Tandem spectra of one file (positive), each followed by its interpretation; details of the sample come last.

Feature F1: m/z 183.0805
- 60-100%: 105.0338 [C7H5O+ benzoyl]
- 5-25%: 106.0371, 113.9639, 116.9720, 117.9799, 183.0803 [C13H11O+ precursor]
- 0-5%: 95.0495 [C6H7O+ (C7H4 lost)], 155.9744
Interpretation: [M+H]+ of C13H10O, probably Benzophenone, O=C(c1ccccc1)c1ccccc1. Class: Benzene and substituted derivatives. tR 8.1 min.
Chance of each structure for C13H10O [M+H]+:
  Benzophenone, O=C(c1ccccc1)c1ccccc1 (78%)
  other (22%)

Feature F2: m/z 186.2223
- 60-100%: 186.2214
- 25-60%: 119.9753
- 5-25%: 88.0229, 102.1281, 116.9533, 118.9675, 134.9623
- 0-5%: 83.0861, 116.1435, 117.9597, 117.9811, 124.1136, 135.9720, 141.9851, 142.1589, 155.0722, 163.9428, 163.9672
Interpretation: Best ion formula, uncertain: C12H28N+. This scan alone may not settle the call. tR 8.1 min.

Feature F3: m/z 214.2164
- 60-100%: 214.2164 [C13H28NO+ precursor]
- 5-25%: 99.0809 [C6H11O+], 116.1450 [C7H18N+ (C6H10O lost)], 128.1448 [C8H18N+ (C5H10O lost)], 130.1244 [C7H16NO+ (C6H12 lost)], 151.9426, 155.0723
- 0-5%: 83.0502 [C5H7O+], 83.0867 [C6H11+], 85.1023 [C6H13+], 87.0452, 88.0770 [C4H10NO+], 111.0455, 116.0538, 117.1483, 157.0276, 170.1912 [C11H24N+ (C2H4O lost)], 198.2232
Interpretation: Likely formula C13H27NO ([M+H]+, ion C13H28NO+). This scan alone may not settle the call. tR 8.2 min.

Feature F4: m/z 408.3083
- 60-100%: 81.0191 [CH5O4+], 250.1774
- 25-60%: 94.0268, 221.1746 [C11H25O4+], 266.1724
- 5-25%: 95.0350 [C2H7O4+], 108.0434, 122.0593, 136.0750, 150.0889, 164.1068 [C10H14NO+], 178.1200, 192.1357, 206.1513, 236.1621, 248.1620, 251.1807, 267.1758
Interpretation: Likely formula C24H38O4 ([M+NH4]+, ion C24H42NO4+). This ion alone may not settle the call. tR 8.2 min.

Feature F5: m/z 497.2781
- 60-100%: 497.2782 [C28H43NaO4P+ precursor]
- 5-25%: 89.0611, 441.2156 [C24H35NaO4P+ (C4H8 lost)], 442.2196
- 0-5%: 90.9778, 99.1183 [C7H15+], 111.0456, 133.0872, 140.0686, 158.9654, 171.0146, 214.8114, 250.9369, 264.2498, 314.1599, 385.1587 [C20H27NaO4P+], 423.8240, 425.0435
Interpretation: Tentatively bis(2,4-ditert-butylphenyl) hydrogen phosphate, CC(C)(C)c1ccc(OP(=O)(O)Oc2ccc(C(C)(C)C)cc2C(C)(C)C)c(C(C)(C)C)c1 (C28H43O4P, [M+Na]+). Class: Organic phosphoric acids and derivatives. This ion alone may not settle the call. tR 8.2 min.

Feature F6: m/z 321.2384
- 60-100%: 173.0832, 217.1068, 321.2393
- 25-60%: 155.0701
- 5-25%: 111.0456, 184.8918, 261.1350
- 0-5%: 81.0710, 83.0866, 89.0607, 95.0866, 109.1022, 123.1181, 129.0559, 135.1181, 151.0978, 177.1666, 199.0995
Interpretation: Best ion formula, uncertain: C18H34NaO3+. This scan alone may not settle the call. tR 8.2 min.

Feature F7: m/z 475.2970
- 60-100%: 251.0463 [C12H12O4P+], 307.1089 [C16H20O4P+], 363.1715 [C20H28O4P+]
- 25-60%: 364.1749
- 5-25%: 81.0192, 200.2371, 221.1747, 250.1773, 252.0498, 308.1122, 419.2343 [C24H36O4P+ (C4H8 lost)]
- 0-5%: 155.0722, 266.1764, 363.1075, 363.1303, 420.2457
Interpretation: Likely formula C28H43O4P ([M+H]+, ion C28H44O4P+). Class: Organic phosphoric acids and derivatives. tR 8.2 min.
Chance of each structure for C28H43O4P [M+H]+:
  bis(2,4-ditert-butylphenyl) hydrogen phosphate, CC(C)(C)c1ccc(OP(=O)(O)Oc2ccc(C(C)(C)C)cc2C(C)(C)C)c(C(C)(C)C)c1 (30%)
  bis(2,6-ditert-butylphenyl) hydrogen phosphate, CC(C)(C)c1cccc(C(C)(C)C)c1OP(=O)(O)Oc1c(C(C)(C)C)cccc1C(C)(C)C (7%)
  CC(C)(C)CC(C)(C)c1ccc(OP(=O)(O)Oc2ccc(C(C)(C)CC(C)(C)C)cc2)cc1 (4%)
  bis(3,5-ditert-butylphenyl) hydrogen phosphate, CC(C)(C)c1cc(OP(=O)(O)Oc2cc(C(C)(C)C)cc(C(C)(C)C)c2)cc(C(C)(C)C)c1 (3%)
  other (56%)

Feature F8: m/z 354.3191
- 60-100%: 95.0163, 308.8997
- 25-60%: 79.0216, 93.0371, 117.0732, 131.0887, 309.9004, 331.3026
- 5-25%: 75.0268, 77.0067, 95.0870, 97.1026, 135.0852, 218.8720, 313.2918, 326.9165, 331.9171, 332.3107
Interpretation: Low-mass fragments fit 97.1026 C7H13+, 95.0870 C7H11+. tR 8.2 min.

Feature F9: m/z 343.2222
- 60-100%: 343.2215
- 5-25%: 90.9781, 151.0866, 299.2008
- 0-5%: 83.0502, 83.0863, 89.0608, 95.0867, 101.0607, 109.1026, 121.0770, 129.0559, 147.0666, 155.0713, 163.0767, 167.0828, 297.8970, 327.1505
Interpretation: Low-mass fragments fit 109.1026 C8H13+, 95.0867 C7H11+, 89.0608 C4H9O2+, 83.0863 C6H11+. tR 8.2 min.

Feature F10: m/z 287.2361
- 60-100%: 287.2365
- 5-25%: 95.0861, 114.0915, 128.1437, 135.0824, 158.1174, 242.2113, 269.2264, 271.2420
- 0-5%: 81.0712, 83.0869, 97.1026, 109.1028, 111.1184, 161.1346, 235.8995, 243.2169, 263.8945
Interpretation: Best ion formula, uncertain: C20H31O+. tR 8.3 min.

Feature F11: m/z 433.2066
- 60-100%: 155.0702 [C8H11O3+]
- 25-60%: 433.2064 [C20H33O10+ precursor]
- 5-25%: 83.0497 [C5H7O+], 111.0443 [C6H7O2+], 129.0546 [C6H9O3+], 156.0735, 173.0808 [C8H13O4+], 217.1069 [C10H17O5+], 389.1801 [C18H29O9+ (C2H4O lost)]
- 0-5%: 127.0754 [C7H11O2+], 200.2369
Interpretation: Tentatively 1,4,7,14,17,20-hexaoxacyclohexacosane-8,13,21,26-tetrone, O=C1CCCCC(=O)OCCOCCOC(=O)CCCCC(=O)OCCOCCO1 (C20H32O10, [M+H]+). Class: Carboxylic acids and derivatives. tR 8.3 min.
Chance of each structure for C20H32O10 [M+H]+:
  1,4,7,14,17,20-hexaoxacyclohexacosane-8,13,21,26-tetrone, O=C1CCCCC(=O)OCCOCCOC(=O)CCCCC(=O)OCCOCCO1 (67%)
  other (33%)

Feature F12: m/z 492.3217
- 60-100%: 307.1088 [C16H20O4P+], 363.1717 [C20H28O4P+]
- 25-60%: 251.0508, 364.1750, 419.2342 [C24H36O4P+ (C4H11N lost)]
- 5-25%: 252.0532, 308.1121, 411.0922, 412.1023, 420.2381, 475.2975 [C28H44O4P+ (NH3 lost)], 476.3103
- 0-5%: 251.0223
Interpretation: Tentatively bis(2,4-ditert-butylphenyl) hydrogen phosphate, CC(C)(C)c1ccc(OP(=O)(O)Oc2ccc(C(C)(C)C)cc2C(C)(C)C)c(C(C)(C)C)c1 (C28H43O4P, [M+NH4]+). Class: Organic phosphoric acids and derivatives. tR 8.3 min.
Chance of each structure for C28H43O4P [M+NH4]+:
  bis(2,4-ditert-butylphenyl) hydrogen phosphate, CC(C)(C)c1ccc(OP(=O)(O)Oc2ccc(C(C)(C)C)cc2C(C)(C)C)c(C(C)(C)C)c1 (63%)
  bis(2,6-ditert-butylphenyl) hydrogen phosphate, CC(C)(C)c1cccc(C(C)(C)C)c1OP(=O)(O)Oc1c(C(C)(C)C)cccc1C(C)(C)C (4%)
  bis(3,5-ditert-butylphenyl) hydrogen phosphate, CC(C)(C)c1cc(OP(=O)(O)Oc2cc(C(C)(C)C)cc(C(C)(C)C)c2)cc(C(C)(C)C)c1 (3%)
  other (30%)

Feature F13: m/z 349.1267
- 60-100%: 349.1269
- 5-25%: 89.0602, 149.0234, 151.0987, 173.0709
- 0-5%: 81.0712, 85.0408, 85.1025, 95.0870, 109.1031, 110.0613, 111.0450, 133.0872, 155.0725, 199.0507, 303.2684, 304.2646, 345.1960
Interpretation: Low-mass fragments fit 109.1031 C8H13+, 95.0870 C7H11+, 89.0602 C4H9O2+, 85.1025 C6H13+, 85.0408 C3H5N2O+, 81.0712 C6H9+. tR 8.3 min.

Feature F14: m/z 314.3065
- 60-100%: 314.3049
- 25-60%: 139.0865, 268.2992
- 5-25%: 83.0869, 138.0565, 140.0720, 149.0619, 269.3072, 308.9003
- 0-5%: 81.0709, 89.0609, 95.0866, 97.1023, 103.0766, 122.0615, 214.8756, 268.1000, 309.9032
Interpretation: Best ion formula, uncertain: C19H40NO2+. This spectrum alone may not be enough to confirm it. tR 8.4 min.

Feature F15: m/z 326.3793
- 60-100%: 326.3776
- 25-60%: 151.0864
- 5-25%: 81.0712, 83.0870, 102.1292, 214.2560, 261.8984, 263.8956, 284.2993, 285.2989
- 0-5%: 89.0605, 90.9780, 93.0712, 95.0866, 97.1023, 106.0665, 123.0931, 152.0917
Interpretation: Low-mass fragments fit 123.0931 C7H11N2+, 106.0665 C7H8N+, 102.1292 C6H16N+, 97.1023 C7H13+, 95.0866 C7H11+, 83.0870 C6H11+, 81.0712 C6H9+. tR 8.4 min.

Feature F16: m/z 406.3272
- 60-100%: 360.3232 [C22H43NNaO+ (CH2O2 lost)], 406.3293 [C23H45NNaO3+ precursor]
- 25-60%: 155.0701 [C8H11O3+], 389.1794
- 5-25%: 81.0199, 173.0833, 217.1102, 250.1820, 361.3327, 390.1906
- 0-5%: 94.0274 [C3H5NNaO+], 111.0453, 130.1611, 361.2814
Interpretation: Likely formula C23H45NO3 ([M+Na]+, ion C23H45NNaO3+). This ion alone may not settle the call. tR 8.4 min.

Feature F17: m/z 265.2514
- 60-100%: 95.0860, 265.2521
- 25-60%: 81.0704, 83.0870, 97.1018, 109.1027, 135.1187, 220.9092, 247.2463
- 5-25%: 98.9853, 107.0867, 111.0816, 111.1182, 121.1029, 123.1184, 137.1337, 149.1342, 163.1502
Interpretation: Low-mass fragments fit 137.1337 C10H17+, 111.1182 C8H15+, 107.0867 C8H11+, 97.1018 C7H13+, 95.0860 C7H11+, 83.0870 C6H11+, 81.0704 C6H9+. tR 8.4 min.

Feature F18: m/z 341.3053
- 60-100%: 341.3041 [C21H41O3+ precursor]
- 25-60%: 81.0705 [C6H9+], 85.1026 [C6H13+], 95.0869 [C7H11+], 97.1027 [C7H13+]
- 5-25%: 83.0869 [C6H11+], 85.0775, 89.0609, 103.0769 [C5H11O2+], 109.1027 [C8H13+], 111.0815 [C7H11O+], 111.1177 [C8H15+], 123.1178 [C9H15+], 149.0724, 151.0878, 163.0768, 301.1459, 325.3144
Interpretation: Likely formula C21H40O3 ([M+H]+, ion C21H41O3+). tR 8.5 min.

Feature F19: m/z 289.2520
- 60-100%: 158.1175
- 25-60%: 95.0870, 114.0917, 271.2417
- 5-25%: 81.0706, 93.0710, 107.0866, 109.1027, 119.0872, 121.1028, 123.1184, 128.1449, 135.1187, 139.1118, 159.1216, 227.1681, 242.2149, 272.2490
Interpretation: Neutral losses: H2O to 271.2417. Low-mass fragments fit 135.1187 C10H15+, 128.1449 C8H18N+, 123.1184 C9H15+, 121.1028 C9H13+, 109.1027 C8H13+, 107.0866 C8H11+, 95.0870 C7H11+, 93.0710 C7H9+, 81.0706 C6H9+. tR 8.5 min.

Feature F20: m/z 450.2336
- 60-100%: 155.0702 [C8H11O3+], 433.2065 [C20H33O10+ (NH3 lost)]
- 25-60%: 434.2095
- 5-25%: 111.0456 [C6H7O2+], 156.0737, 173.0807 [C8H13O4+], 217.1069 [C10H17O5+], 389.1798 [C18H29O9+ (C2H7NO lost)]
- 0-5%: 83.0498 [C5H7O+], 127.0758, 218.1141, 433.1496, 435.2125
Interpretation: [M+NH4]+ of C20H32O10, probably 1,4,7,14,17,20-hexaoxacyclohexacosane-8,13,21,26-tetrone, O=C1CCCCC(=O)OCCOCCOC(=O)CCCCC(=O)OCCOCCO1. Class: Carboxylic acids and derivatives. tR 8.5 min.
Chance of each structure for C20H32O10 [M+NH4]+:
  1,4,7,14,17,20-hexaoxacyclohexacosane-8,13,21,26-tetrone, O=C1CCCCC(=O)OCCOCCOC(=O)CCCCC(=O)OCCOCCO1 (74%)
  other (26%)

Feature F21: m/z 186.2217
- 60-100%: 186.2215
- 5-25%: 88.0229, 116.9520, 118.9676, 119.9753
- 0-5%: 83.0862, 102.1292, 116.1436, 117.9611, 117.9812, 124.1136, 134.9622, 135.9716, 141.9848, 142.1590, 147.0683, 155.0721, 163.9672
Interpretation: Best ion formula, uncertain: C12H28N+. This scan alone may not settle the call. tR 8.5 min.

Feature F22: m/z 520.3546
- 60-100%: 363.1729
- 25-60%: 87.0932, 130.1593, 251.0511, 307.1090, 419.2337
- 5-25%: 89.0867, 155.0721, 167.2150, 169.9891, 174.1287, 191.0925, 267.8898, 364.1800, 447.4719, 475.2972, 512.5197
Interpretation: Neutral losses: C2H7N to 475.2972. Low-mass fragments fit 174.1287 C12H16N+, 130.1593 C8H20N+, 87.0932 C4H11N2+. Formula candidates: C32H46N3O3+, score 0.13. tR 8.5 min.

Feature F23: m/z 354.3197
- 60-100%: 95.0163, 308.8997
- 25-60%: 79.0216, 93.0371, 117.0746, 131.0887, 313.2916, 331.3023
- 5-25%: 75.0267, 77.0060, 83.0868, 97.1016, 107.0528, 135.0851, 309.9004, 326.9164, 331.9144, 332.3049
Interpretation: Low-mass fragments fit 97.1016 C7H13+, 83.0868 C6H11+. tR 8.6 min.

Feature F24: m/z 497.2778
- 60-100%: 497.2787 [C28H43NaO4P+ precursor]
- 5-25%: 89.0611, 133.0873, 441.2164 [C24H35NaO4P+ (C4H8 lost)], 442.2278
- 0-5%: 115.9659, 141.1822, 155.0718, 171.0154, 184.8904, 202.1911, 256.9677, 360.7838, 385.1597
Interpretation: Likely formula C28H43O4P ([M+Na]+, ion C28H43NaO4P+). Class: Organic phosphoric acids and derivatives. This ion alone may not settle the call. tR 8.6 min.

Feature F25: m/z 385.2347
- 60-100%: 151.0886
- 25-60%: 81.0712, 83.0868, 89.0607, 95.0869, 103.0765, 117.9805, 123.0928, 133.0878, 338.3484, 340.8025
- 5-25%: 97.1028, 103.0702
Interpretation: Best ion formula, uncertain: C22H34NaO4+. This scan alone may not settle the call. tR 8.7 min.

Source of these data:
Source: Homo sapiens
Acquired on: Q Exactive
Study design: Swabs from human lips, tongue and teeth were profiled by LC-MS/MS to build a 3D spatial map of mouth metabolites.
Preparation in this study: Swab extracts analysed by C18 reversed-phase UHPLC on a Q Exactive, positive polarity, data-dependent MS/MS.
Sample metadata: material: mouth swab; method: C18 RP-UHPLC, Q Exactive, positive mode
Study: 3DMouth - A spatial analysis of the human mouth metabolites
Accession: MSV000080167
